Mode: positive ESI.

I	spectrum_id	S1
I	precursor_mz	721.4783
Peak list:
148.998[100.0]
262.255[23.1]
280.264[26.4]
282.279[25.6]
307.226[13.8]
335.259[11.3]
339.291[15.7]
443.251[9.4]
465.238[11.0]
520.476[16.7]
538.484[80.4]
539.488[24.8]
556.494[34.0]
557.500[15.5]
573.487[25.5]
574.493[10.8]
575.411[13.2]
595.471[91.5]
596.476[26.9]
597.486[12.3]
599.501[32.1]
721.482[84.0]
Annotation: Likely formula C39H71O8P ([M+Na]+, ion C39H71NaO8P+). This scan alone may not settle the call. Retention 560 s.
Ranked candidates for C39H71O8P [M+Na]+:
CCC=CCC=CCC=CCCCCCCCC(=O)OC(COC(=O)CCCCCCCCCCCCCCC)COP(=O)(O)OCC: 0.30
CCC=CCC=CCC=CCCCCCCCC(=O)OCC(COP(=O)(O)OCC)OC(=O)CCCCCCCCCCCCCCC (in silico): 0.05
CCCCC=CCCCCCCCC(=O)OCC(COP(=O)(O)OCC)OC(=O)CCCCCCCCCC=CCC=CCCCCC: 0.05
none of these: 0.60
Annotated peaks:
721.482 C39H71NaO8P+ precursor
465.238 C23H39NaO6P+
443.251 C21H41NaO6P+
148.998 C2H7NaO4P+

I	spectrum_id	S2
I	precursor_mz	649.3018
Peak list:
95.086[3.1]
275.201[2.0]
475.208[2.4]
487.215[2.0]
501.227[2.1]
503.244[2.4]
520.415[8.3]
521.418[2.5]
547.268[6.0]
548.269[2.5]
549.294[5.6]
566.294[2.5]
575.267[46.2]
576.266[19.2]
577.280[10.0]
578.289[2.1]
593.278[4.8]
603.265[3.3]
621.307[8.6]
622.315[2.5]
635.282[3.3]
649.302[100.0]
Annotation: Mass differences fit CO to 621.307. Fragments with one fitting formula: 95.086 C7H11+. Retention 560 s.

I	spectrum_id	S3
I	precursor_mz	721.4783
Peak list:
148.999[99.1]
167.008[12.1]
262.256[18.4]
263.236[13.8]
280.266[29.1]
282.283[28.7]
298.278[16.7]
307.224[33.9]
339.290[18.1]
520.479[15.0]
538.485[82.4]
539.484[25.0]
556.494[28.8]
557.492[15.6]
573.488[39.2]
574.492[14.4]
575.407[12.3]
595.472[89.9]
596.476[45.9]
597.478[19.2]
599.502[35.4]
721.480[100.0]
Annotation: Likely formula C39H71O8P ([M+Na]+, ion C39H71NaO8P+). Likely class: Glycerophospholipids. This scan alone may not settle the call. Retention 561 s.
Ranked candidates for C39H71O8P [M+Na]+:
CCC=CCC=CCC=CCCCCCCCC(=O)OC(COC(=O)CCCCCCCCCCCCCCC)COP(=O)(O)OCC: 0.30
CCC=CCC=CCC=CCCCCCCCC(=O)OCC(COP(=O)(O)OCC)OC(=O)CCCCCCCCCCCCCCC (in silico): 0.05
CCCCC=CCCCCCCCC(=O)OCC(COP(=O)(O)OCC)OC(=O)CCCCCCCCCC=CCC=CCCCCC: 0.05
none of these: 0.60
Annotated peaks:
721.480 C39H71NaO8P+ precursor
599.502 C37H68NaO4+
307.224 C17H32NaO3+
167.008 C2H9NaO5P+

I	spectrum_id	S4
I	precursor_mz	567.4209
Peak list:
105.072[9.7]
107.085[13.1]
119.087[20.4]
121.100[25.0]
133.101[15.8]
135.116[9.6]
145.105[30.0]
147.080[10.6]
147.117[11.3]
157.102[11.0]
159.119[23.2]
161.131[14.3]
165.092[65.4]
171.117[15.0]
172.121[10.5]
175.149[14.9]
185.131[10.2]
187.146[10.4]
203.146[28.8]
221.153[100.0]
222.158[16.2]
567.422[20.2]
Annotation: Likely formula C40H54O2 ([M+H]+, ion C40H55O2+). Likely class: Prenol lipids. Retention 565 s.
Ranked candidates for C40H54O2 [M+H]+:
Diatoxanthin, CC(C#CC1=C(C)CC(O)CC1(C)C)=CC=CC(C)=CC=CC=C(C)C=CC=C(C)C=CC1=C(C)CC(O)CC1(C)C: 0.07
CC(C#CC1=C(C)CCCC1(C)C)=CC=CC(C)=CC=CC=C(C)C=CC=C(C)C=CC12OC(CC1(C)C)CC2(C)O (in silico): 0.03
none of these: 0.90
Annotated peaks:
567.422 C40H55O2+ precursor
221.153 C14H21O2+
203.146 C14H19O+
175.149 C13H19+
171.117 C13H15+
165.092 C10H13O2+
159.119 C12H15+
157.102 C12H13+
147.117 C11H15+
147.080 C10H11O+
135.116 C10H15+
133.101 C10H13+
119.087 C9H11+
107.085 C8H11+
105.072 C8H9+

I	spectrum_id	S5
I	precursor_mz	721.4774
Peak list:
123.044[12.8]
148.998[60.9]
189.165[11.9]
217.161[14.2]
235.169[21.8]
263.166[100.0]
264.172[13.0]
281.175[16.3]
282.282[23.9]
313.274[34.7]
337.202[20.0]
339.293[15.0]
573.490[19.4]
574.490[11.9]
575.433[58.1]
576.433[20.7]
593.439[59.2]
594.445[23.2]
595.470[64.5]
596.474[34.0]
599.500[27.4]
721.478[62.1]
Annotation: Likely formula C39H71O8P ([M+Na]+, ion C39H71NaO8P+). Likely class: Glycerophospholipids. This scan alone may not settle the call. Retention 567 s.
Ranked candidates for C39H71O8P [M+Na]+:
CCC=CCC=CCC=CCCCCCCCC(=O)OC(COC(=O)CCCCCCCCCCCCCCC)COP(=O)(O)OCC: 0.30
CCC=CCC=CCC=CCCCCCCCC(=O)OCC(COP(=O)(O)OCC)OC(=O)CCCCCCCCCCCCCCC (in silico): 0.05
CCCCC=CCCCCCCCC(=O)OCC(COP(=O)(O)OCC)OC(=O)CCCCCCCCCC=CCC=CCCCCC: 0.04
none of these: 0.61
Annotated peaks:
721.478 C39H71NaO8P+ precursor
339.293 C21H39O3+
313.274 C19H37O3+
217.161 C15H21O+
189.165 C14H21+
148.998 C2H7NaO4P+
123.044 C7H7O2+

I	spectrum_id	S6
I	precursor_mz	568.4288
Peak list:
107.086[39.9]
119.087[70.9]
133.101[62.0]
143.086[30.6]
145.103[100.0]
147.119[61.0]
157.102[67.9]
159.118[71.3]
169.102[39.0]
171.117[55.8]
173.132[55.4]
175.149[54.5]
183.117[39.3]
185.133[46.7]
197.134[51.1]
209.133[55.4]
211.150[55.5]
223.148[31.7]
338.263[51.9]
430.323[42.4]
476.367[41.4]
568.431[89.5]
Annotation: Formula candidates: C36H59NO2P+ (100% of fragment height). Fragments with one fitting formula: 159.118 C12H15+, 157.102 C12H13+, 107.086 C8H11+. Retention 580 s.

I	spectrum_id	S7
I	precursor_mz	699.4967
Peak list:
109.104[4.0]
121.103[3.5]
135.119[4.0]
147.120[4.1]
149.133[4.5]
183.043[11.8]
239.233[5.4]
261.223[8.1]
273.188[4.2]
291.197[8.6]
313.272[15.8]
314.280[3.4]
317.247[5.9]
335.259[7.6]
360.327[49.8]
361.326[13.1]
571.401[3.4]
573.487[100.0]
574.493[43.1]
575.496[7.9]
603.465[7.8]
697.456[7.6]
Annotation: [M+H]+ of C39H71O8P; a weak lead is CCC=CCC=CCC=CCCCCCCCC(=O)OC(COC(=O)CCCCCCCCCCCCCCC)COP(=O)(O)OCC or something close to it. Likely class: Glycerophospholipids. Retention 584 s.
Ranked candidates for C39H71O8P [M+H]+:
CCC=CCC=CCC=CCCCCCCCC(=O)OC(COC(=O)CCCCCCCCCCCCCCC)COP(=O)(O)OCC: 0.65
CCC=CCC=CCC=CCCCCCCCC(=O)OCC(COP(=O)(O)OCC)OC(=O)CCCCCCCCCCCCCCC (in silico): 0.04
none of these: 0.31
Annotated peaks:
335.259 C21H35O3+
317.247 C21H33O2+
313.272 C19H37O3+
291.197 C18H27O3+
273.188 C18H25O2+
261.223 C18H29O+
183.043 C5H12O5P+
149.133 C11H17+

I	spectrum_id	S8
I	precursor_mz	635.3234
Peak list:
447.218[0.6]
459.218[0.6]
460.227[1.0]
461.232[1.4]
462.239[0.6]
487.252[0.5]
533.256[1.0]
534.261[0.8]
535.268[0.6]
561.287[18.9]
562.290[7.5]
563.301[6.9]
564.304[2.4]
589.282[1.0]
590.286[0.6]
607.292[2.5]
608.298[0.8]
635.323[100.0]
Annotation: Formula candidates: C37H47O9+ (93% of fragment height). Mass differences fit C2H4 to 607.292. Retention 590 s.

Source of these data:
Source given for the study: food metagenome
MS platform: maXis
Sample: setting: solid material, frozen; material: Broccoli_raw; method: C18 reverse phase UHPLC, ESI positive, Bruker maXis impact HD; food category: food_source_plant; extract: ethanol-water (19:1)
Study: GFOP - Food - Beverage - Data set 1
MassIVE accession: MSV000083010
